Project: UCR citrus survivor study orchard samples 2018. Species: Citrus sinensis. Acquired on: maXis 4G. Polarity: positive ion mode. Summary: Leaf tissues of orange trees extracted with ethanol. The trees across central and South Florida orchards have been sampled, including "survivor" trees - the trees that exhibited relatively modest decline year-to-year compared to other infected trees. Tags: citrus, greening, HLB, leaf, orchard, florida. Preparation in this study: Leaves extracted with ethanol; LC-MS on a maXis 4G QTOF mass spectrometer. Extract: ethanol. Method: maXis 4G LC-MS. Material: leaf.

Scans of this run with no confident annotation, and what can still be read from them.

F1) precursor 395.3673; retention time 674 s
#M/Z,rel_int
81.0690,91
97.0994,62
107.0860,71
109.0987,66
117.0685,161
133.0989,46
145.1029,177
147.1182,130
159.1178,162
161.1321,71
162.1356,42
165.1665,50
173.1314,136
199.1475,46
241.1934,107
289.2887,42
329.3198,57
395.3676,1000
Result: Ion formula probably C29H47+.

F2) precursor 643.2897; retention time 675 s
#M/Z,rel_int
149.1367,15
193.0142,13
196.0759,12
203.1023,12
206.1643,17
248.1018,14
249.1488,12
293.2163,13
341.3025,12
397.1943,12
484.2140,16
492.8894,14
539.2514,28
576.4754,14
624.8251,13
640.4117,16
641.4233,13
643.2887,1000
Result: Ion formula probably C37H40N4NaO5+. Another ion of the same compound would help confirm this.

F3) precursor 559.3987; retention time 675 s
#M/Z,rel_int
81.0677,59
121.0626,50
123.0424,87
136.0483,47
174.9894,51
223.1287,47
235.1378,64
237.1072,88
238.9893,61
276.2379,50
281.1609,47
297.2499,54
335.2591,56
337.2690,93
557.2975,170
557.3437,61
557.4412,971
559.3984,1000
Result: Ion formula probably C34H55O6+. This scan alone may not settle the call.

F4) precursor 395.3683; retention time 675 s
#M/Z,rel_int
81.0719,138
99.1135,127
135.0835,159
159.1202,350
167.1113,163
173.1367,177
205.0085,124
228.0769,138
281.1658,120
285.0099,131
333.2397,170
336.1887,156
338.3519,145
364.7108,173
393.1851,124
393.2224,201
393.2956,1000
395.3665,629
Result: Ion formula probably C29H47+. This scan alone may not settle the call. Some main peaks are unassigned, so the spectrum may be mixed.

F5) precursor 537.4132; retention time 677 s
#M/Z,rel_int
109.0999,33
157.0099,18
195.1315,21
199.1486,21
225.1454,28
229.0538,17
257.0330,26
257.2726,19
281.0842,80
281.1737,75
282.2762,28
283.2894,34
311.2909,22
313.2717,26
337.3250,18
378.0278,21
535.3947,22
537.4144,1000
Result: Ion formula C30H58NaO6+; adduct and structure open. Another ion of the same compound would help confirm this.

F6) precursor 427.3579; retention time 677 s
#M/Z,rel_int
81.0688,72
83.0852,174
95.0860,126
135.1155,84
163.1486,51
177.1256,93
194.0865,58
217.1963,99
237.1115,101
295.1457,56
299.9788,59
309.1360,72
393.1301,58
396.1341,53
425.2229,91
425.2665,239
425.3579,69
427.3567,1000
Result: Ion formula probably C29H47O2+. This scan alone may not settle the call.

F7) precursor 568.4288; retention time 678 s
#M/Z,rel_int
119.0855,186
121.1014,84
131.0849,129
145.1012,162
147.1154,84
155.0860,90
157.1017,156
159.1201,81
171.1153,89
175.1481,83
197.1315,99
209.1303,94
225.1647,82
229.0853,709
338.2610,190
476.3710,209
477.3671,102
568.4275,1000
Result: Precursor loses C3H9NO2 to 477.3671. Low-mass fragments fit 157.1017 C12H13+, 155.0860 C12H11+, 145.1012 C11H13+, 131.0849 C10H11+, 121.1014 C9H13+, 119.0855 C9H11+.

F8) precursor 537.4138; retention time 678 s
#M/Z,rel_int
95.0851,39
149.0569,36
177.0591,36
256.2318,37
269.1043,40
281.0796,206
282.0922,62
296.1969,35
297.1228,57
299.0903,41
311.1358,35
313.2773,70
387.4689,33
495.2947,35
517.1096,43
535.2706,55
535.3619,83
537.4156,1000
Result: Ion formula C30H58NaO6+; adduct and structure open. Another ion of the same compound would help confirm this.

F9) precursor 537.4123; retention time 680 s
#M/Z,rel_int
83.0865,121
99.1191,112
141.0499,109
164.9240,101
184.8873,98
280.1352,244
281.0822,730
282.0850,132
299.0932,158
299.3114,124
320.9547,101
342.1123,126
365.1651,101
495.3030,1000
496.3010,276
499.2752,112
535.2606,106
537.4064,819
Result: Unassigned.

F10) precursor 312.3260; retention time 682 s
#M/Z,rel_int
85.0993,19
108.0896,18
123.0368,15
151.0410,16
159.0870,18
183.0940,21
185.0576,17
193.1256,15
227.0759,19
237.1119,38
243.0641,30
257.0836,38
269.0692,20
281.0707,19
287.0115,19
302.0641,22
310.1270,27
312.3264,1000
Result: Ion formula probably C20H42NO+. This scan alone may not settle the call.

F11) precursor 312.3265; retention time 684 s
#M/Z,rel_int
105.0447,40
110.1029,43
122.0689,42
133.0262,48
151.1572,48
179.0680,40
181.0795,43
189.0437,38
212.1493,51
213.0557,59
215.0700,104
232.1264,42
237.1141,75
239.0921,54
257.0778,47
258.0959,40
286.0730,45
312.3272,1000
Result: Ion formula probably C20H42NO+. This scan alone may not settle the call.

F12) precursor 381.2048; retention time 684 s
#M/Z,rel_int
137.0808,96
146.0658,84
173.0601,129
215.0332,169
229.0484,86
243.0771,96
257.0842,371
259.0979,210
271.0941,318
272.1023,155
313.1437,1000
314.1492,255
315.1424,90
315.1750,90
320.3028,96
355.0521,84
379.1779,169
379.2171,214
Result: Ion formula probably C22H30NaO4+. This scan alone may not settle the call.

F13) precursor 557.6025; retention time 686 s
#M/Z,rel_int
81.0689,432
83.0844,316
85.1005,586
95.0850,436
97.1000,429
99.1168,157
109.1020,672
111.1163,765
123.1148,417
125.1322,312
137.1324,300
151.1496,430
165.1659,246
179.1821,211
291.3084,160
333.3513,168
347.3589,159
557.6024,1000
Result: Ion formula probably C40H77+. This scan alone may not settle the call.

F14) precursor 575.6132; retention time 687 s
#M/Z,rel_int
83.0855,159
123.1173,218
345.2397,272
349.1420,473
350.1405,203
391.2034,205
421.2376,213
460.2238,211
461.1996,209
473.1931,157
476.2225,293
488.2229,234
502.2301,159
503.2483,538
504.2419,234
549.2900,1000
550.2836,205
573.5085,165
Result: Ion formula probably C40H79O+. This scan alone may not settle the call. Some main peaks are unassigned, so the spectrum may be mixed.

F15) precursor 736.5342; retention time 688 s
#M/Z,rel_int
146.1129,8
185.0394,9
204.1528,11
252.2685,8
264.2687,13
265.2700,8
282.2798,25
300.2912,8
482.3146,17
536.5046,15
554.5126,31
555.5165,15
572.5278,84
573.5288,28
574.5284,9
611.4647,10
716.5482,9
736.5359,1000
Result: Ion formula probably C40H75NNaO9+. This scan alone may not settle the call.
